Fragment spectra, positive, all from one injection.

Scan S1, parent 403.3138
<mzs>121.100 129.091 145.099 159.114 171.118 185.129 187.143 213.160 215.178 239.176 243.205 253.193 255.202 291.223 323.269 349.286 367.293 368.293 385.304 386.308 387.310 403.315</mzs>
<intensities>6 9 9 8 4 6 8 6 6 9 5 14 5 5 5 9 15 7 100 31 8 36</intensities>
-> Ion formula probably C21H43N2O5+. A better scan would help confirm this. Confidence 0.66. RT = 266 s.
Peak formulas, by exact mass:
- 403.315: C21H43N2O5+ precursor
- 385.304: C21H41N2O4+ (H2O lost)
- 367.293: C21H39N2O3+ (2 H2O lost)
- 349.286: C21H37N2O2+ (3 H2O lost)
- 323.269: C19H35N2O2+ (C2H8O3 lost)
- 243.205: C13H27N2O2+ (C8H16O3 lost)
- 215.178: C16H23+ (C5H20N2O5 lost)
- 213.160: C11H21N2O2+ (C10H22O3 lost)
- 187.143: C9H19N2O2+
- 185.129: C9H17N2O2+
- 129.091: C7H13O2+
- 121.100: C9H13+

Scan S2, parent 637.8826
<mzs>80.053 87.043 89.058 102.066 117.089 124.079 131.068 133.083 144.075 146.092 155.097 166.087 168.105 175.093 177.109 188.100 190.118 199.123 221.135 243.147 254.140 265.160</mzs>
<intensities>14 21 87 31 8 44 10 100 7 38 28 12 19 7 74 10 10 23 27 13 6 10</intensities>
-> Low-mass fragments fit 89.058 C4H9O2+, 87.043 C4H7O2+. Commonly read as 89.058 (polyethylene glycol unit), though other structures fit. Formula: undetermined. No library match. RT = 262 s

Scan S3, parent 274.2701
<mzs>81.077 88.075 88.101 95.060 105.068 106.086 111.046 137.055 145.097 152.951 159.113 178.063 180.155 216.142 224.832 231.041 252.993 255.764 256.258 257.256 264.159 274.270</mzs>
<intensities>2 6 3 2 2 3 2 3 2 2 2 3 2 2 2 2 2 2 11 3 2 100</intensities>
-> Precursor loses H2O to 256.258. Formula: undetermined. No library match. RT = 275 s

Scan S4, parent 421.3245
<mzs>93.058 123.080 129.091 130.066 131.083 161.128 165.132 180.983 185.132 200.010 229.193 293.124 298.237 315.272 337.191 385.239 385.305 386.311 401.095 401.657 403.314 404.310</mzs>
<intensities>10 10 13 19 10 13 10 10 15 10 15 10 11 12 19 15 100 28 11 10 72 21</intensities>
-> Precursor loses H2O to 403.314. Low-mass fragments fit 129.091 C7H13O2+. Candidate ion formulas, none certain: C26H46O2P+ 0.16; C21H45N2O6+ 0.08. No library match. RT = 268 s

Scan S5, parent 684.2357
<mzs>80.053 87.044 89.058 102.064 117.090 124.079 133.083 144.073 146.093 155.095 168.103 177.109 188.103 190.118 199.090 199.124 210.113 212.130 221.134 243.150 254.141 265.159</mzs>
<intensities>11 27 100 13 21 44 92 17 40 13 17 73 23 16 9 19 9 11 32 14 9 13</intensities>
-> Low-mass fragments fit 89.058 C4H9O2+, 87.044 C4H7O2+. Commonly read as 89.058 (polyethylene glycol unit), though other structures fit. Formula: undetermined. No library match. RT = 264 s

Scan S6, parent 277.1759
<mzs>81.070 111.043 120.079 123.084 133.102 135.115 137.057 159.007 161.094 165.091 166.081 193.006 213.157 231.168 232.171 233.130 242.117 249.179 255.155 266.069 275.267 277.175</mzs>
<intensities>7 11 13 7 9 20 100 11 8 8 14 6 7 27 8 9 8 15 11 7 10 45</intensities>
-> Precursor loses CO to 249.179, CH2O2 to 231.168. Low-mass fragments fit 81.070 C6H9+. Formula: undetermined. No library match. RT = 274 s

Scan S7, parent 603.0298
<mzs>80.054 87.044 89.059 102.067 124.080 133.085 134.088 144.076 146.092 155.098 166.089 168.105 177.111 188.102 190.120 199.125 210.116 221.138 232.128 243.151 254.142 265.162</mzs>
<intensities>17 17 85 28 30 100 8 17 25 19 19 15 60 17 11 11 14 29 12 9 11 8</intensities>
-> Low-mass fragments fit 89.059 C4H9O2+, 87.044 C4H7O2+. Commonly read as 89.059 (polyethylene glycol unit), though other structures fit. Formula: undetermined. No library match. RT = 258 s

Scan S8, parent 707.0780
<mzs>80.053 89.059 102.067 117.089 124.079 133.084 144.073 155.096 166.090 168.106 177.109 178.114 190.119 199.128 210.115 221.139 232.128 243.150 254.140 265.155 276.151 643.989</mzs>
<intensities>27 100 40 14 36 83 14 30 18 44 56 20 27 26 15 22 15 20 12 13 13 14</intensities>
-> Low-mass fragments fit 89.059 C4H9O2+. Commonly read as 89.059 (polyethylene glycol unit), though other structures fit. Formula: undetermined. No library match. RT = 265 s

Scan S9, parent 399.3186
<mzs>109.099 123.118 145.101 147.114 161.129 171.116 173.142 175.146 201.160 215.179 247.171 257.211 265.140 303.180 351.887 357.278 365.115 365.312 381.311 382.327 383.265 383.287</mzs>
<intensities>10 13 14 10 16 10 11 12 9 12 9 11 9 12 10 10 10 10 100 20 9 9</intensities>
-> Low-mass fragments fit 171.116 C13H15+, 145.101 C11H13+. Formula: undetermined. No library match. RT = 282 s

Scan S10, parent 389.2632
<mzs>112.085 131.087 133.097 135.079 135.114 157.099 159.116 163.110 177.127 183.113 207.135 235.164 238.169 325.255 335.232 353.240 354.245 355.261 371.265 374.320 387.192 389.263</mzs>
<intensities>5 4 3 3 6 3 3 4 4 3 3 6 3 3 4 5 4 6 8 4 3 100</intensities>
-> Precursor loses 2 H2O to 353.240. Low-mass fragments fit 159.116 C12H15+. Formula: undetermined. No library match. RT = 284 s

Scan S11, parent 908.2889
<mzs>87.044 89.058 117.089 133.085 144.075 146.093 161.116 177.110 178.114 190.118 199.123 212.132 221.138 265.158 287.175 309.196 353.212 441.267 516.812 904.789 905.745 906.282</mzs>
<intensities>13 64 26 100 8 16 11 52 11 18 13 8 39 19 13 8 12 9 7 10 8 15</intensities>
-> Low-mass fragments fit 144.075 C5H10N3O2+, 89.058 C4H9O2+, 87.044 C4H7O2+. Commonly read as 89.058 (polyethylene glycol unit), though other structures fit. Formula: undetermined. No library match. RT = 259 s

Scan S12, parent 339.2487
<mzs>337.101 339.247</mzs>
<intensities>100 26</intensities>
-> Ion formula probably C18H36NaO4+. A better scan would help confirm this. Some main peaks are unassigned, so the spectrum may be mixed. RT = 296 s

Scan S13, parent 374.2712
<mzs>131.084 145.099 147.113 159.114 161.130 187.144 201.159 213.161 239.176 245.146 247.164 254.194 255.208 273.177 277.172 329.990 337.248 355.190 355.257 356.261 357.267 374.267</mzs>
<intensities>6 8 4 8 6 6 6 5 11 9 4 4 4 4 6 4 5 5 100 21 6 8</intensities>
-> Ion formula probably C23H36NO3+. A better scan would help confirm this. Some main peaks are unassigned, so the spectrum may be mixed. RT = 274 s

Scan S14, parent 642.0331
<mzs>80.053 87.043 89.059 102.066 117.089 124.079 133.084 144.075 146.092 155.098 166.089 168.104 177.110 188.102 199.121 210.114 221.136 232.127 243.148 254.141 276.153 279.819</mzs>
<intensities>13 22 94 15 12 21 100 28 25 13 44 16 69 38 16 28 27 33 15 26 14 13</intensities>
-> Low-mass fragments fit 144.075 C5H10N3O2+, 89.059 C4H9O2+, 87.043 C4H7O2+. Commonly read as 89.059 (polyethylene glycol unit), though other structures fit. Formula: undetermined. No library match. RT = 260 s

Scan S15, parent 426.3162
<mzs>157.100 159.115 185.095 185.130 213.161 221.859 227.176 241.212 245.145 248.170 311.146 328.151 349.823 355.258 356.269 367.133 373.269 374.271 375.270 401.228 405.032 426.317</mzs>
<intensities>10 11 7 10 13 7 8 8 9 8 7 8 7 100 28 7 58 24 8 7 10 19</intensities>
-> Low-mass fragments fit 157.100 C12H13+. Formula: undetermined. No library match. RT = 273 s

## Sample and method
Sample origin: Homo sapiens
Instrument: impact
Study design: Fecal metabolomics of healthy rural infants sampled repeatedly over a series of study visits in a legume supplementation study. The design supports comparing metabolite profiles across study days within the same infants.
Sample: time: day 24; clinical group: healthy; extract: ethanol-water (9:1); method: C18 reverse phase, ESI positive, Maxis Impact HD; material: feces
Project: Malawi Legume Study
